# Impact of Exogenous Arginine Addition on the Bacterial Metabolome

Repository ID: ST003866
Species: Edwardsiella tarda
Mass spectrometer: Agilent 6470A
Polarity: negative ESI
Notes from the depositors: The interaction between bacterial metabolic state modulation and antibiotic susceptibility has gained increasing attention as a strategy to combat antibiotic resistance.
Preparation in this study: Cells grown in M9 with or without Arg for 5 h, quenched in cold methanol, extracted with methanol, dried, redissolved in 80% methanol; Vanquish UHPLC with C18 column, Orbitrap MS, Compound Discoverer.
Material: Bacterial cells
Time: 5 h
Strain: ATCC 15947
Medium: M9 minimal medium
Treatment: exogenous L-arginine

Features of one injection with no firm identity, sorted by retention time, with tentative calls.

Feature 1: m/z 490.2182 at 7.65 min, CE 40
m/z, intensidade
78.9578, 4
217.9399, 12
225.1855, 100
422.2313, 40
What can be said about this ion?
A weak lead: LPE 14:1, C19H38NO7P, [M-H+HCOONa]-. This ion alone may not settle the call. (p = 0.56)

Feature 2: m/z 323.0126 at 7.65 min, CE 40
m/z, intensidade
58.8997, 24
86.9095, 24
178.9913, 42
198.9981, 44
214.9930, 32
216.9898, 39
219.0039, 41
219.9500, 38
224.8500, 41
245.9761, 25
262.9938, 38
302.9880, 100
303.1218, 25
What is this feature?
Tentative formulas, best first: C13H11N2O4S2- (score 0.10, explains 73%).

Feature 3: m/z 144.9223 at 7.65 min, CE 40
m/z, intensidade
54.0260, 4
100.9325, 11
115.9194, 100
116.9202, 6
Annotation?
Reads as iron adduct ion (FeC2HO4-). A better scan would help confirm this. (p = 0.94)

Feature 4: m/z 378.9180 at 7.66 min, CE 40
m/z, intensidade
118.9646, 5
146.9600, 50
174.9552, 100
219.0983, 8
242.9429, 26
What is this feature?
Reads as inorganic or metal-containing ion. (p = 0.80)

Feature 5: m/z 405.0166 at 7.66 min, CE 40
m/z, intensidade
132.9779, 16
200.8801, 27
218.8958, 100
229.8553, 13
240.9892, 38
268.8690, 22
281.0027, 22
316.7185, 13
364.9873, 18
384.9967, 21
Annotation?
Reads as inorganic or metal-containing ion. (p = 0.65) The spectrum may be mixed.

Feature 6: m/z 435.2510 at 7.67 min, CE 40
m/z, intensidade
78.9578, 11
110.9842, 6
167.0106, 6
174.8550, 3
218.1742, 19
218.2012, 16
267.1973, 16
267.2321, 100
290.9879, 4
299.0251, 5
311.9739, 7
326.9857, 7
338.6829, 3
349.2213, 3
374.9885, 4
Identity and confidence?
Probably LPA 18:1, C21H41O7P, as [M-H]-. (p = 0.88) The spectrum may be mixed.

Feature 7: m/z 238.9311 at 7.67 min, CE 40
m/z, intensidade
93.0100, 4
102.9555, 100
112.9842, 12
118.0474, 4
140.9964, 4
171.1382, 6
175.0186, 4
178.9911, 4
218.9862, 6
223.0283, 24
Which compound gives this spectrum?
Reads as salt cluster ion (C3H3O6ClNa3-). (p = 0.93)

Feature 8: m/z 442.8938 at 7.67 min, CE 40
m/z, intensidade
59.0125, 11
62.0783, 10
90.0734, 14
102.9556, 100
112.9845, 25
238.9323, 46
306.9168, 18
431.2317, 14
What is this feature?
Reads as inorganic or metal-containing ion. (p = 0.80) The spectrum may be mixed.

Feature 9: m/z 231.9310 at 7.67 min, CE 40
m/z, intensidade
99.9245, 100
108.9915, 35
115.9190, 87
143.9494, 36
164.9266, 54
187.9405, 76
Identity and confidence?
Reads as inorganic or metal-containing ion. (p = 0.80)

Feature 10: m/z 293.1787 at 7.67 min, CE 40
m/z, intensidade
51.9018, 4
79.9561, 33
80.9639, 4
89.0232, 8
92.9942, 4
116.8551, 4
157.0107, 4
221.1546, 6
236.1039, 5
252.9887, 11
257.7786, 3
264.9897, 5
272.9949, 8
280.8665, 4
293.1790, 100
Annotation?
Likely formula C14H30O4S ([M-H]-, ion C14H29O4S-). The spectrum may be mixed.

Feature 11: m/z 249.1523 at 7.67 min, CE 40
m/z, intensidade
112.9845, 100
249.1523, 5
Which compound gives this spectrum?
The ion is C12H25O3S-. A better scan would help confirm this. Much of the strong signal is not assigned to this ion. The spectrum may be mixed.

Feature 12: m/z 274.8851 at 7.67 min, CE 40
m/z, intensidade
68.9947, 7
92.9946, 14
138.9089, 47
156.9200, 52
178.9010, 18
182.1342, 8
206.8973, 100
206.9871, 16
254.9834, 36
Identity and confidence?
Reads as inorganic or metal-containing ion. (p = 0.80)

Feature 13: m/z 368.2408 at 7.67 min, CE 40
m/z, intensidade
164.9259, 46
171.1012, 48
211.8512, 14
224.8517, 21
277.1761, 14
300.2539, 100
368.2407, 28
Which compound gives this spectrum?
Best ion formula, uncertain: C18H35NNaO5-. This ion alone may not settle the call. (p = 0.63) The spectrum may be mixed.

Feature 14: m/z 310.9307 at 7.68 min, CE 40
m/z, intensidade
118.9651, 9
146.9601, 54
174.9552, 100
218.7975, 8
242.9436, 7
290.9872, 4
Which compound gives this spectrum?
Reads as inorganic or metal-containing ion. (p = 0.80)

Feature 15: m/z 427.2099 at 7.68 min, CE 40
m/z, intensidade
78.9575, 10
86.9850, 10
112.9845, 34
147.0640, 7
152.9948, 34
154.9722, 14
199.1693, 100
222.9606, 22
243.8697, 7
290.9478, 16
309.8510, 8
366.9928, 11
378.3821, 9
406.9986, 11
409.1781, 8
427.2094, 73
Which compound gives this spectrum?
A weak lead: LPG 12:0, C18H37O9P, [M-H]-. (p = 0.77) The spectrum may be mixed.
